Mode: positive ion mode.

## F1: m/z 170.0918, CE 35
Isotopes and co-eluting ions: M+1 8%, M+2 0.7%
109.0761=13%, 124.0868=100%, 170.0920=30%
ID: Likely 1-Methyl-L-histidine, Cn1cnc(CC(N)C(=O)O)c1 (C7H11N3O2, [M+H]+). Class: Carboxylic acids and derivatives. RT = 5.6 min.
Structure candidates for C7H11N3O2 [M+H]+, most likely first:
1-Methyl-L-histidine, Cn1cnc(CC(N)C(=O)O)c1 0.79
3-methylhistidine, Cn1cncc1CC(N)C(=O)O 0.04
something else 0.17
Peak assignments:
m/z 109.0761 C6H9N2+ (CH3NO2 lost)
m/z 124.0868 C6H10N3+ (CH2O2 lost)
m/z 170.0920 precursor

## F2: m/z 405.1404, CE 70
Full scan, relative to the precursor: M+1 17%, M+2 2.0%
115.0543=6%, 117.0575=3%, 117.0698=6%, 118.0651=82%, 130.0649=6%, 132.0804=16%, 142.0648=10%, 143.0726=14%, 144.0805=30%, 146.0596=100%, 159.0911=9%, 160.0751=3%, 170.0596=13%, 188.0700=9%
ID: Fragments with one fitting formula: 159.0911 C10H11N2+, 144.0805 C10H10N+, 142.0648 C10H8N+, 132.0804 C9H10N+, 130.0649 C9H8N+, 118.0651 C8H8N+, 117.0698 C9H9+, 115.0543 C9H7+. Ranked ion formulas (unconfirmed): C21H22N2NaO5+ (96% of fragment height). RT = 5.2 min

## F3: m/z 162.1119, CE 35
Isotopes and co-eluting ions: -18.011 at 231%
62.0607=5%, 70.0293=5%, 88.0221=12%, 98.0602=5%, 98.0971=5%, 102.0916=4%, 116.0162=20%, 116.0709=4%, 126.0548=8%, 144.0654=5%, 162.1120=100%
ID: Ion formula probably C7H16NO3+. RT = 5.3 min

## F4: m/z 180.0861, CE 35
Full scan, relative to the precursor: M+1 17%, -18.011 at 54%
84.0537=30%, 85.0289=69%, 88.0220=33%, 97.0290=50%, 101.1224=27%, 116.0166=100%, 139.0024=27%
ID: Ion formula probably C6H14NO5+. This scan alone may not settle the call. Some main peaks are unassigned, so the spectrum may be mixed. RT = 5.5 min

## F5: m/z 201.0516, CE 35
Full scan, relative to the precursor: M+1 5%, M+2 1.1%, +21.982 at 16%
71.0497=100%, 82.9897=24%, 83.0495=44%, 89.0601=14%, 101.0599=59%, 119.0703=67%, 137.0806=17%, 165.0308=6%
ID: Likely OCC(CO)(CO)COP(O)O (C5H13O6P, [M+H]+). RT = 5.6 min.
Structure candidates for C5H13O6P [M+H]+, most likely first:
OCC(CO)(CO)COP(O)O 0.72
something else 0.28
Peak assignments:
m/z 71.0497 C4H7O+
m/z 82.9897 H4O3P+
m/z 83.0495 C5H7O+
m/z 89.0601 C4H9O2+
m/z 101.0599 C5H9O2+ (H5O4P lost)
m/z 119.0703 C5H11O3+ (piece *CC(CO)(CO)CO)
m/z 165.0308 C5H10O4P+ (2 H2O lost)

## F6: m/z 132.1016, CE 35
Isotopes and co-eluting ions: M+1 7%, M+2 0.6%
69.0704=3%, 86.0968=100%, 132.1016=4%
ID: [M+H]+ of C6H13NO2; a weak lead is Isoleucine, CCC(C)C(N)C(=O)O or something close to it. Class: Carboxylic acids and derivatives. RT = 5.5 min.
Structure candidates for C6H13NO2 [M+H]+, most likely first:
Isoleucine, CCC(C)C(N)C(=O)O 0.53
Leucine, CC(C)CC(N)C(=O)O 0.09
Norleucine, CCCCC(N)C(=O)O 0.03
something else 0.35
Peak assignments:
m/z 86.0968 C5H12N+ (CH2O2 lost)
m/z 132.1016 precursor

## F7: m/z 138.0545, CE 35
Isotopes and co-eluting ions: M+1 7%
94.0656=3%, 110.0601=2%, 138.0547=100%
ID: Composition C7H8NO2+; not identified further. This scan alone may not settle the call. RT = 5.0 min.
Peak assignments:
m/z 94.0656 C6H8N+ (CO2 lost)
m/z 110.0601 C6H8NO+ (CO lost)
m/z 138.0547 precursor

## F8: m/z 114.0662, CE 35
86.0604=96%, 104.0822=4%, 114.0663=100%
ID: Ion formula probably C4H8N3O+. The spectrum may be mixed. RT = 5.2 min

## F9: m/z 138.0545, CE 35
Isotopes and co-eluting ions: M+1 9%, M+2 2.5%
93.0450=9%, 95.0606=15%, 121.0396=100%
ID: Ion formula probably C7H8NO2+. Some main peaks are unassigned, so the spectrum may be mixed. RT = 5.1 min

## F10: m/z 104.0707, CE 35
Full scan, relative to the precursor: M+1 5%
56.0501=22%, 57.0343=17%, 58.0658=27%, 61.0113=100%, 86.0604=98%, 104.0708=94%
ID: Composition C4H10NO2+; not identified further. RT = 5.2 min.
Peak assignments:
m/z 56.0501 C3H6N+ (CH4O2 lost)
m/z 57.0343 C3H5O+ (CH5NO lost)
m/z 58.0658 C3H8N+ (CH2O2 lost)
m/z 86.0604 C4H8NO+ (H2O lost)
m/z 104.0708 precursor

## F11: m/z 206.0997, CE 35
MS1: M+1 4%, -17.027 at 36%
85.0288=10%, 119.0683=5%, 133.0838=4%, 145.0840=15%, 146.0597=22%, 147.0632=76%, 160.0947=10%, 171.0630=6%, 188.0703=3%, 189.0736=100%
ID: Composition C11H13N2O2+; not identified further. The selected precursor is its M+1 isotope peak. RT = 5.1 min

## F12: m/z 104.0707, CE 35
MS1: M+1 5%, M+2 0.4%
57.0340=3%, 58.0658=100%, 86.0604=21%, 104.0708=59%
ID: Likely 3-aminoisobutanoic acid, CC(CN)C(=O)O (C4H9NO2, [M+H]+). RT = 5.6 min.
Structure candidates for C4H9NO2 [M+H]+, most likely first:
3-aminoisobutanoic acid, CC(CN)C(=O)O 0.70
something else 0.30
Peak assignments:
m/z 58.0658 C3H8N+ (CH2O2 lost)
m/z 86.0604 C4H8NO+ (H2O lost)
m/z 104.0708 precursor

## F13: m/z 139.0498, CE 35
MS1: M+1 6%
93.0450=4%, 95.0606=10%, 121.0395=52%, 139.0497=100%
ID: [M+H]+ of C6H6N2O2; probably Urocanic acid, O=C(O)C=Cc1cnc[nH]1 or a near isomer. Class: Azoles. RT = 5.5 min.
Structure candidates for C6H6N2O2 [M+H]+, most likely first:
Urocanic acid, O=C(O)C=Cc1cnc[nH]1 0.46
something else 0.54
Peak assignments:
m/z 93.0450 C5H5N2+ (CH2O2 lost)
m/z 95.0606 C5H7N2+ (CO2 lost)
m/z 121.0395 C6H5N2O+ (H2O lost)
m/z 139.0497 precursor

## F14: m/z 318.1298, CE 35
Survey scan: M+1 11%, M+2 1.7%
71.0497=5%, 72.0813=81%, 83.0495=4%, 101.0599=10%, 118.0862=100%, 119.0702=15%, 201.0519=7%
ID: Ranked ion formulas (unconfirmed): C10H25NO8P+ (96% of fragment height). Top candidate: [M+H]+ of C10H24NO8P. Under C10H25NO8P+: main product ions: 201.0519 C5H14O6P+, 119.0702 C5H11O3+, 118.0862 C5H12NO2+, 101.0599 C5H9O2+, 72.0813 C4H10N+, 71.0497 C4H7O+. RT = 5.5 min

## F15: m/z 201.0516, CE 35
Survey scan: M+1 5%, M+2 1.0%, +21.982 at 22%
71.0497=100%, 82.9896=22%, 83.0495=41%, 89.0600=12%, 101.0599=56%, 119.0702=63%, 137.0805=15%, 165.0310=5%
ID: Likely OCC(CO)(CO)COP(O)O (C5H13O6P, [M+H]+). RT = 5.2 min.
Structure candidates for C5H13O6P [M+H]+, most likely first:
OCC(CO)(CO)COP(O)O 0.72
something else 0.28
Peak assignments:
m/z 71.0497 C4H7O+
m/z 82.9896 H4O3P+
m/z 83.0495 C5H7O+
m/z 89.0600 C4H9O2+
m/z 101.0599 C5H9O2+ (H5O4P lost)
m/z 119.0702 C5H11O3+ (piece *CC(CO)(CO)CO)
m/z 165.0310 C5H10O4P+ (2 H2O lost)

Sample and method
Source: Mus musculus
Instrument: Thermo Q Exactive Orbitrap
Study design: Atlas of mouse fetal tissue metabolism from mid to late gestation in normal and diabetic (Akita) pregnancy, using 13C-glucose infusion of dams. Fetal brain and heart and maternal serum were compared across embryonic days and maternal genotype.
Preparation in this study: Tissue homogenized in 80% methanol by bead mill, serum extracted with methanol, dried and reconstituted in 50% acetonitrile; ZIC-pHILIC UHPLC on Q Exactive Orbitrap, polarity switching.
This injection: time: embryonic day 12; material: maternal serum; treatment: 13C-glucose infusion of dam for 3 hours; health: normal pregnancy (euglycemic); genotype: wild type dam
Data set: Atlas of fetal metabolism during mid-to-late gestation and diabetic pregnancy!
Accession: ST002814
